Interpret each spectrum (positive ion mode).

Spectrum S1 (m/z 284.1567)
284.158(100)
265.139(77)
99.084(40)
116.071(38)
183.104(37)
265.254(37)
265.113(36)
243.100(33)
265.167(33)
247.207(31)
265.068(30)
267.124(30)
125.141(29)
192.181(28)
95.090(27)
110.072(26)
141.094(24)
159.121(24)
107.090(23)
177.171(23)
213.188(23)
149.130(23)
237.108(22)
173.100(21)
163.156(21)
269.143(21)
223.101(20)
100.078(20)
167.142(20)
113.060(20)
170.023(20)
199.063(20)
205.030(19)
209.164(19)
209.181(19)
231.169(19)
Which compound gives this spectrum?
Low-mass fragments fit 116.071 C5H10NO2+. Retention time: 123 s.

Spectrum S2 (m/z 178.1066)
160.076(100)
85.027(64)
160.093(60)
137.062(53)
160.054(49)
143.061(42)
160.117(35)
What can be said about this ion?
Tentative composition C7H16NO4+. Retention time: 126 s.

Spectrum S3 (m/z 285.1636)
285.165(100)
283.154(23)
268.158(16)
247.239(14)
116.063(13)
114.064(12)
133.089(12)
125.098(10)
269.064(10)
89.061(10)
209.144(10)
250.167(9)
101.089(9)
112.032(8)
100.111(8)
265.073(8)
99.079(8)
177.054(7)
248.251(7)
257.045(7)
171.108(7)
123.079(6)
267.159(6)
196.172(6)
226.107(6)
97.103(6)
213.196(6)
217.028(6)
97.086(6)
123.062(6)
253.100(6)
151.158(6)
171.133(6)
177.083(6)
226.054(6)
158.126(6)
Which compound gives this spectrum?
Low-mass fragments fit 100.111 C6H14N+, 89.061 C4H9O2+. Often a marker: 89.061 (polyethylene glycol unit); isomers are possible. Retention time: 127 s.

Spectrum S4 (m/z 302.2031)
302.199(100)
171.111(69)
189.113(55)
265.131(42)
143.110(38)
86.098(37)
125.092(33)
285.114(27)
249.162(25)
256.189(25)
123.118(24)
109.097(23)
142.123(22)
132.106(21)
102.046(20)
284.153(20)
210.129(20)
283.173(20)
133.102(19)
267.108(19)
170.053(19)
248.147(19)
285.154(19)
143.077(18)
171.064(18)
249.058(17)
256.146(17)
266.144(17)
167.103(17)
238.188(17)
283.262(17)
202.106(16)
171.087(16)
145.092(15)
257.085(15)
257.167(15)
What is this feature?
Neutral losses: CH2O2 + H2O to 238.188. Low-mass fragments fit 123.118 C9H15+, 86.098 C5H12N+. Often a marker: 86.098 (leucine or isoleucine immonium); isomers are possible. Retention time: 157 s.

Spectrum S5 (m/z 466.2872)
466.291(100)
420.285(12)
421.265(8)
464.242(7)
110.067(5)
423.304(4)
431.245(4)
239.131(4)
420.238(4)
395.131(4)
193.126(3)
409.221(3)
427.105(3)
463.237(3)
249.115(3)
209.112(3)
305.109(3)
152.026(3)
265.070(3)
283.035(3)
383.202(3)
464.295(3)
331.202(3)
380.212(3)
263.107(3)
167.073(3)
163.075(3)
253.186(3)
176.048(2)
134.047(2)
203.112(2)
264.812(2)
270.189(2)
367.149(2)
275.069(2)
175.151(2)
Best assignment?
Neutral losses: CH3NO to 421.265, CH2O2 to 420.285. Retention time: 220 s.

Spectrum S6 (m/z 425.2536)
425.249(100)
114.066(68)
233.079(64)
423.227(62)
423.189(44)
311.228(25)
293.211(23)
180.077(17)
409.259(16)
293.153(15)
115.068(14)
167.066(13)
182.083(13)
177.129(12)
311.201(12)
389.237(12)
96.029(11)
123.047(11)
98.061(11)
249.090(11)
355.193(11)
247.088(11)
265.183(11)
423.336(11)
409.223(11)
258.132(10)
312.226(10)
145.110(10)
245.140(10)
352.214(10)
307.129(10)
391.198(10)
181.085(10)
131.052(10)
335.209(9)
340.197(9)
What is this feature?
Neutral losses: 2 H2O to 389.237, C5H8O4 to 293.211. Retention time: 229 s.

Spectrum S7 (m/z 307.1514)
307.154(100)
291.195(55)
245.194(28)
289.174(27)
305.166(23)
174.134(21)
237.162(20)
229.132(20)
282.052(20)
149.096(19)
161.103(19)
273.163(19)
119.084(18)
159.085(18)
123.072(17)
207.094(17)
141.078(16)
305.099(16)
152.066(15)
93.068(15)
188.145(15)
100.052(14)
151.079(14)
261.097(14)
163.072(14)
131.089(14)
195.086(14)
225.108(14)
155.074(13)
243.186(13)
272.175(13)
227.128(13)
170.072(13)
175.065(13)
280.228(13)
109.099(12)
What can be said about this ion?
Tentative composition C17H23O5+. This spectrum alone may not be enough to confirm it. Retention time: 270 s.

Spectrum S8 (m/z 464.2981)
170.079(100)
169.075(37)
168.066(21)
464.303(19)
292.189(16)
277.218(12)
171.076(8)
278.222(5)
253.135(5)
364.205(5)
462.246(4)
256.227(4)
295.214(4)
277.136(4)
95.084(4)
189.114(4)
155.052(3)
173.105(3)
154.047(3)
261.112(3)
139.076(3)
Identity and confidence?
Tentative composition C26H42NO6+. Retention time: 279 s.

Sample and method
Organism or sample type: Homo sapiens
MS platform: maXis
Sample metadata: treatment: decomposition of donor body outdoors; method: reverse phase C18, positive ESI, maXis II; extract: 80% methanol; material: skin swab; clinical group: deceased
Data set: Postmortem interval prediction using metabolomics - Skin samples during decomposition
